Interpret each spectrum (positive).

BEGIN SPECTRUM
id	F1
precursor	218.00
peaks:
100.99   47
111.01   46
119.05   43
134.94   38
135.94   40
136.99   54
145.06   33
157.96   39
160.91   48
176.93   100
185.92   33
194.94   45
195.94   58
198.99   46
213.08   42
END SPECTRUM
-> Likely inorganic or metal-containing ion. Observed at 1.7 min.

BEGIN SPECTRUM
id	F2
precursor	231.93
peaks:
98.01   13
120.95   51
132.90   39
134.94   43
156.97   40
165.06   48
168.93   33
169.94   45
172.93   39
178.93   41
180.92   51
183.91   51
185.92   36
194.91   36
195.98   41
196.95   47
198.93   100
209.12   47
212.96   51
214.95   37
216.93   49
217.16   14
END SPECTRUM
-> Likely inorganic or metal-containing ion. Observed at 1.9 min.

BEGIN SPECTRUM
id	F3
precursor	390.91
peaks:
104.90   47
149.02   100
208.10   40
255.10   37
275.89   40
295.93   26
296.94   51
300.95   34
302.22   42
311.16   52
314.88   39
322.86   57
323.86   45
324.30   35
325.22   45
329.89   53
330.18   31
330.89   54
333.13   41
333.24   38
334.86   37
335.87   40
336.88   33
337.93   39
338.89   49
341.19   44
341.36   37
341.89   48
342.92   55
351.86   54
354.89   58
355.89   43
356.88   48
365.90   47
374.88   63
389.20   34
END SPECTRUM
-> Likely inorganic or metal-containing ion. Observed at 2.6 min.

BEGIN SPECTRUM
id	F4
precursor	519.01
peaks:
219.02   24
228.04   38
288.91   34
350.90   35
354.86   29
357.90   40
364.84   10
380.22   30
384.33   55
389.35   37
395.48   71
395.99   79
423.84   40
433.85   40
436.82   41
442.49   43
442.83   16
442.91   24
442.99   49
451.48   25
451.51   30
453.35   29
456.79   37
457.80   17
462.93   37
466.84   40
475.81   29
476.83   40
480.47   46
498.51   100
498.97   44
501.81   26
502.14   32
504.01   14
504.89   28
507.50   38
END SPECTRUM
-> Likely inorganic or metal-containing ion. Observed at 2.7 min.

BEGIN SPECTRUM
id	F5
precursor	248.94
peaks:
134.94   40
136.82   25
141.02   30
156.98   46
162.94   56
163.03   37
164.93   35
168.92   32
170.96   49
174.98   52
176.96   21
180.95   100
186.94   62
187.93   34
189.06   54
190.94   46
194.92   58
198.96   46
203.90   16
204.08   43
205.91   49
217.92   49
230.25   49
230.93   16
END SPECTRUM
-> Likely inorganic or metal-containing ion. Observed at 3.0 min.

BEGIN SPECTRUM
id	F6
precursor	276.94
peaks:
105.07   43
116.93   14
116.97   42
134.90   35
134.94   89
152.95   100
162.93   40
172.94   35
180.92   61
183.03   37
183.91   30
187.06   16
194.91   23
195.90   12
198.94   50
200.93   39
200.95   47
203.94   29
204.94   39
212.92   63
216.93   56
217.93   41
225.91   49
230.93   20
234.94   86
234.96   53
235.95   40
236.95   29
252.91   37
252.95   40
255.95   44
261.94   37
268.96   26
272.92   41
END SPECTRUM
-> Likely inorganic or metal-containing ion. Observed at 1.9 min.

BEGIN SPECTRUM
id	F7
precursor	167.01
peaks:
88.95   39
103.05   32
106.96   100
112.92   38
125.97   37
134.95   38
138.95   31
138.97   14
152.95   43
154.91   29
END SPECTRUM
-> Likely inorganic or metal-containing ion. Observed at 3.2 min.

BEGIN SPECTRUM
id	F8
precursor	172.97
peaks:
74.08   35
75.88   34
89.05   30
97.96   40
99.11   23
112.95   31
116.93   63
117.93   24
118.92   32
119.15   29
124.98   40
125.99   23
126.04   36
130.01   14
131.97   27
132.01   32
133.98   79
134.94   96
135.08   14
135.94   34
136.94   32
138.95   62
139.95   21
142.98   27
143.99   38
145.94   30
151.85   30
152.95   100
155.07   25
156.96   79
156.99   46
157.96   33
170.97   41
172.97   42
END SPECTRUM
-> Likely inorganic or metal-containing ion. Observed at 3.0 min.

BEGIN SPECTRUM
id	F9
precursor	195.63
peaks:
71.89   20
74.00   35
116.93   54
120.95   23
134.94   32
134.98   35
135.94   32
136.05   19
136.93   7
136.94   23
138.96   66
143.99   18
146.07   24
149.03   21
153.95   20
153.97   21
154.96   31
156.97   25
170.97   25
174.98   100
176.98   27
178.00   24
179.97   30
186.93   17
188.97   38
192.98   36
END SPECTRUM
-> Likely inorganic or metal-containing ion. Observed at 3.0 min.

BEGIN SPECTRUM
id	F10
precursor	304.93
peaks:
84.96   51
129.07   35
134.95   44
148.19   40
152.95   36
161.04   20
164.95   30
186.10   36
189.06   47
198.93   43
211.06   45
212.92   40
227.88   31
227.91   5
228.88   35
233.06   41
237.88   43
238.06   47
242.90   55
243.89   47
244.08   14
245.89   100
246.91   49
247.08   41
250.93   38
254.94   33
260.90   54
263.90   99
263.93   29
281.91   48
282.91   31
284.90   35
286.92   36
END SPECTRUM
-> Likely inorganic or metal-containing ion. Observed at 1.7 min.

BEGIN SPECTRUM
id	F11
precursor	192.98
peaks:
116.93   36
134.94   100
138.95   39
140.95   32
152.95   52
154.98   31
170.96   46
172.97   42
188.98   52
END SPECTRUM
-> Likely inorganic or metal-containing ion. Observed at 3.3 min.

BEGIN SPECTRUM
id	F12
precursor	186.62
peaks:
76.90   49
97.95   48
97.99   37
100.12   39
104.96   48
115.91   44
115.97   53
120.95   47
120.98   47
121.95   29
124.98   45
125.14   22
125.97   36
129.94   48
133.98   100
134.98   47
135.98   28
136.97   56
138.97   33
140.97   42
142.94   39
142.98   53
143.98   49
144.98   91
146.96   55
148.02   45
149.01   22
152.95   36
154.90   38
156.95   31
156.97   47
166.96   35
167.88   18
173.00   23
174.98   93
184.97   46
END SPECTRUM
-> Likely inorganic or metal-containing ion. Observed at 3.2 min.

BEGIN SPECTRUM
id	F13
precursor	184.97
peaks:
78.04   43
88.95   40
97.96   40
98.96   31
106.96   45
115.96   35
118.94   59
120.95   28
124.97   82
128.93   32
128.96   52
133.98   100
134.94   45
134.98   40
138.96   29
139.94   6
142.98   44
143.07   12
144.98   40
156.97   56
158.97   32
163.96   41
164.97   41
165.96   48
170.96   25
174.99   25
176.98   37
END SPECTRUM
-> Likely inorganic or metal-containing ion. Observed at 2.0 min.

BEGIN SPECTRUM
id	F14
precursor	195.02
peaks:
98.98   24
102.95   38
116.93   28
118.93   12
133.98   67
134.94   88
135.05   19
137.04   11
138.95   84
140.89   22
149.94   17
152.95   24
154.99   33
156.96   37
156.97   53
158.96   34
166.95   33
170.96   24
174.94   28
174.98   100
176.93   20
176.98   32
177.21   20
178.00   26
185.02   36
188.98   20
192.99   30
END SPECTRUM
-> Likely inorganic or metal-containing ion. Observed at 2.4 min.

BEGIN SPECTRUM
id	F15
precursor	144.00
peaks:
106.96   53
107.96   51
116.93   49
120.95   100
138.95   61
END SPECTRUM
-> Likely inorganic or metal-containing ion. Observed at 2.1 min.

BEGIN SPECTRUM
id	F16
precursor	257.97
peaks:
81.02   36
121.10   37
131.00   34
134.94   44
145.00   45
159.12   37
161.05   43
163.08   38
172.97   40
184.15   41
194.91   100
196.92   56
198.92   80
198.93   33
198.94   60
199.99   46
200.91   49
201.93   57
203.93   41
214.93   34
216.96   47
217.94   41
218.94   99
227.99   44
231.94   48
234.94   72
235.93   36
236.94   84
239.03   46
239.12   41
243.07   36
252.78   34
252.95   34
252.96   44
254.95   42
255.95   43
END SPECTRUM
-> Likely inorganic or metal-containing ion. Observed at 3.4 min.

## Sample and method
Source given for the study: Bryozoan and Tunicates
MS platform: maXis
Study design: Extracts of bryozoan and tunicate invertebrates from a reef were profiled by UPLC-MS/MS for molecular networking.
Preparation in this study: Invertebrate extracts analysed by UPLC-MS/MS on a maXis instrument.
Sample metadata: method: UPLC-MS/MS, maXis; material: invertebrate extract (bryozoan or tunicate)
Data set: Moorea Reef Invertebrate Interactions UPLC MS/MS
Tags: SILAC, Yeast
Accession: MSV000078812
